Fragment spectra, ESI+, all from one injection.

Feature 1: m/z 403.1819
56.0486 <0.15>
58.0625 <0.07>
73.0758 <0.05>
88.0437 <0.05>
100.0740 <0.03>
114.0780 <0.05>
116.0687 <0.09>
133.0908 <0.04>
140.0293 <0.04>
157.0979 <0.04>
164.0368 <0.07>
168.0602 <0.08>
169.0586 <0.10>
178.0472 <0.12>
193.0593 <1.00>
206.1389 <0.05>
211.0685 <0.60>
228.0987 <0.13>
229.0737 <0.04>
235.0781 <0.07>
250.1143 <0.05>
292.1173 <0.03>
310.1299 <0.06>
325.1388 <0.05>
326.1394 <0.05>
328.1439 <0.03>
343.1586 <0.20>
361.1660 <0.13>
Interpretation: [M+H]+ of C16H26N4O8; a weak lead is CC(=O)N(O)CCCNC(=O)CC1(O)CC(=O)N(CCCN(O)C(C)=O)C1=O or something close to it. A better scan would help confirm this. Estimated probability 0.51. RT = 8.1 min.
Annotated peaks: 56.0486: C3H6N+; 73.0758: C3H9N2+; 168.0602: C3H10N3O5+; 193.0593: C9H9N2O3+; 228.0987: C11H16O5+•; 325.1388: C15H21N2O6+ loss of CH6N2O2; 343.1586: C14H23N4O6+ loss of C2H4O2
Ranked candidates: CC(=O)N(O)CCCNC(=O)CC1(O)CC(=O)N(CCCN(O)C(C)=O)C1=O as [M+H]+ 39%; Schizokinen, CC(=O)N(O)CCCNC(=O)CC(O)(CC(=O)NCCCN(O)C(C)=O)C(=O)O as [M+H-H2O]+ 25%; something else 36%

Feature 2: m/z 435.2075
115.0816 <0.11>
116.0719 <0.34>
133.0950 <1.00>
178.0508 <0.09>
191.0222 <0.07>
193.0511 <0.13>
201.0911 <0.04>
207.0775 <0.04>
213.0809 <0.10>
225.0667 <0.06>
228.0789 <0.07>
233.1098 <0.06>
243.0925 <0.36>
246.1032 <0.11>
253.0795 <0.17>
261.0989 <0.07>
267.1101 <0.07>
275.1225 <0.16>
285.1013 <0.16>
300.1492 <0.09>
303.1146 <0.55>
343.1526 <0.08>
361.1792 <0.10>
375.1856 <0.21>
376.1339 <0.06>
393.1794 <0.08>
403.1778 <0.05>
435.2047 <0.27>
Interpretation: Best ion formula, uncertain: C17H31N4O9+. RT = 8.1 min

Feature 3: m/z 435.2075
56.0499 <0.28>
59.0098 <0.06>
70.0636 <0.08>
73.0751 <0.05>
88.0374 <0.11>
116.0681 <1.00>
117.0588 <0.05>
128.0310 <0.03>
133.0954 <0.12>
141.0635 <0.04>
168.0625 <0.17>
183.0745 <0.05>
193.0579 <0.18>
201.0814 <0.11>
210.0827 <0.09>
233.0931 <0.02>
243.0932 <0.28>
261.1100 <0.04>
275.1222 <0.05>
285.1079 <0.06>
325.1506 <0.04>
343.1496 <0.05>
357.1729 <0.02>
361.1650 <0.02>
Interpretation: Ion C17H31N4O9+, likely [M+H]+ of C17H30N4O9; structure open. A better scan would help confirm this. Estimated probability 0.88. RT = 8.1 min.
Annotated peaks: 56.0499: C3H6N+; 73.0751: C3H9N2+; 243.0932: C5H15N4O7+ loss of C12H16O2; 261.1100: C15H17O4+ loss of C2H14N4O5; 275.1222: C11H19N2O6+ loss of C6H12N2O3; 285.1079: C12H17N2O6+ loss of C5H14N2O3; 343.1496: C15H23N2O7+ loss of C2H8N2O2
Ranked candidates for C17H30N4O9 [M+H]+: Fradiamine A, CC(=O)N(O)CCCCNC(=O)C(O)(CC(=O)O)CC(=O)NCCCN(O)C(C)=O 20%; CC(=O)N(O)CCCCNC(=O)CC(O)(CC(=O)NCCCN(O)C(C)=O)C(=O)O (in silico) 6%; COC(=O)C(O)(CC(=O)NCCCN(O)C(C)=O)CC(=O)NCCCN(O)C(C)=O (in silico) 3%; something else 71%

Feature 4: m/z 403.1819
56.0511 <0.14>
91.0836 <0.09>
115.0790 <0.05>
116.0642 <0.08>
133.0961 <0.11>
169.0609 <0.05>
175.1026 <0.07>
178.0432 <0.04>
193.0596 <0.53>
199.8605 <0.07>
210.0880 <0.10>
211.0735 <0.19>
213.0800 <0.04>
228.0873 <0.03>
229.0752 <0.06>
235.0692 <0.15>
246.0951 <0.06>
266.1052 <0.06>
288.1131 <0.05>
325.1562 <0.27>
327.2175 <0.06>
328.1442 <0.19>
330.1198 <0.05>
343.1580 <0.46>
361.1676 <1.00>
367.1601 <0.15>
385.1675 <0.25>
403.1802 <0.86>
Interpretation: The ion is C16H27N4O8+. A better scan would help confirm this. RT = 8.1 min

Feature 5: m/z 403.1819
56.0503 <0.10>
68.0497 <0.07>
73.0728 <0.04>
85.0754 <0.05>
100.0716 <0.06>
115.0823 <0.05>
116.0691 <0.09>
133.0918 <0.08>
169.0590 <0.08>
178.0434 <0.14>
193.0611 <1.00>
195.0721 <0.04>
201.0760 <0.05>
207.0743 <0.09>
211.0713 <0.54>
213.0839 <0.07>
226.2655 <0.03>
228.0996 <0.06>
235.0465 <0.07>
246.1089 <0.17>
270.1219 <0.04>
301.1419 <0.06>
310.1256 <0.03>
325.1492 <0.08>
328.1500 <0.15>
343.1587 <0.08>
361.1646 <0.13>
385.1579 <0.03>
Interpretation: The ion is C16H27N4O8+. A better scan would help confirm this. RT = 8.1 min

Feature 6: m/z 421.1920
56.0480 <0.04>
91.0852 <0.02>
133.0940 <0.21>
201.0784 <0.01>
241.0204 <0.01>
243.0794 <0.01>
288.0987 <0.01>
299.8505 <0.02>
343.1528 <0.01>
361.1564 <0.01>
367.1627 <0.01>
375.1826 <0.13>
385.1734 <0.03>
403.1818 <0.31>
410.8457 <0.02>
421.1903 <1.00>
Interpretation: The ion is C16H29N4O9+. A better scan would help confirm this. RT = 8.1 min

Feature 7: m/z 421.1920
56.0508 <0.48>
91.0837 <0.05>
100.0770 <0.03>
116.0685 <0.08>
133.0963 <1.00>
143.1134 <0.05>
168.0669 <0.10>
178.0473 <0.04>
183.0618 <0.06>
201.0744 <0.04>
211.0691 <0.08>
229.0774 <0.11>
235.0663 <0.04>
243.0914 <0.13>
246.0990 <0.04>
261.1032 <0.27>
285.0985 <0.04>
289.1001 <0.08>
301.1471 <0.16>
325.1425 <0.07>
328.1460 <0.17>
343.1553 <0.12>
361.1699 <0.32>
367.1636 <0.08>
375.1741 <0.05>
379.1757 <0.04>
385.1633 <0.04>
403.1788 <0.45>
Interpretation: Likely Schizokinen, CC(=O)N(O)CCCNC(=O)CC(O)(CC(=O)NCCCN(O)C(C)=O)C(=O)O or a close isomer (C16H28N4O9, [M+H]+). Estimated probability 0.79. RT = 8.1 min.
Annotated peaks: 133.0963: C5H13N2O2+; 168.0669: C11H8N2+•; 229.0774: C4H13N4O7+ loss of C12H16O2; 243.0914: C5H15N4O7+ loss of C11H14O2; 261.1032: C5H17N4O8+ loss of C11H12O; 301.1471: C11H25O9+ loss of C5H4N4; 361.1699: C14H25N4O7+ loss of C2H4O2; 403.1788: C16H27N4O8+ loss of H2O
Ranked candidates for C16H28N4O9 [M+H]+: Schizokinen, CC(=O)N(O)CCCNC(=O)CC(O)(CC(=O)NCCCN(O)C(C)=O)C(=O)O 41%; CC(=O)N(O)CCCNC(=O)CC(O)(CC(=O)O)C(=O)NCCCN(O)C(C)=O (in silico) 5%; something else 54%

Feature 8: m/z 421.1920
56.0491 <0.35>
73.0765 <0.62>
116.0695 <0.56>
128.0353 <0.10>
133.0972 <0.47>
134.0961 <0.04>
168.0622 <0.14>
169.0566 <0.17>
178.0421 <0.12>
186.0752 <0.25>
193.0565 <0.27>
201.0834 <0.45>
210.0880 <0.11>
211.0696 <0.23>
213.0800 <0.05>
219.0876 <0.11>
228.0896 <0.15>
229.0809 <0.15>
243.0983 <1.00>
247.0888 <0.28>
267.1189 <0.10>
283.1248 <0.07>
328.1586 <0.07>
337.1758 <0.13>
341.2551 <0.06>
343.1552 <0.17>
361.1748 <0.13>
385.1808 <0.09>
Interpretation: Likely Schizokinen, CC(=O)N(O)CCCNC(=O)CC(O)(CC(=O)NCCCN(O)C(C)=O)C(=O)O (C16H28N4O9, [M+H]+). Estimated probability 0.72. RT = 8.1 min.
Annotated peaks: 56.0491: C3H6N+; 73.0765: C3H9N2+; 116.0695: C5H10NO2+ from *CCCN(O)C(C)=O; 133.0972: C5H13N2O2+ from *NCCCN(O)C(C)=O; 186.0752: C8H12NO4+; 193.0565: C4H9N4O5+; 211.0696: C9H11N2O4+; 229.0809: C9H13N2O5+ loss of C7H16N2O4; 243.0983: C13H13N3O2+•; 328.1586: C12H26NO9+ loss of C4H3N3
Ranked candidates for C16H28N4O9 [M+H]+: Schizokinen, CC(=O)N(O)CCCNC(=O)CC(O)(CC(=O)NCCCN(O)C(C)=O)C(=O)O 72%; CC(=O)N(O)CCCNC(=O)CC(O)(CC(=O)O)C(=O)NCCCN(O)C(C)=O (in silico) 5%; something else 23%

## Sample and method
MS platform: 6530A Q-TOF LC/MS
Preparation in this study: Standards analysed by LC-MS/MS on an Agilent 6530A Q-TOF with collision energies of 10, 20 and 30 eV.
Run type: standard
Dataset: Schizokinen and its analogues - MS2 - molecular networking
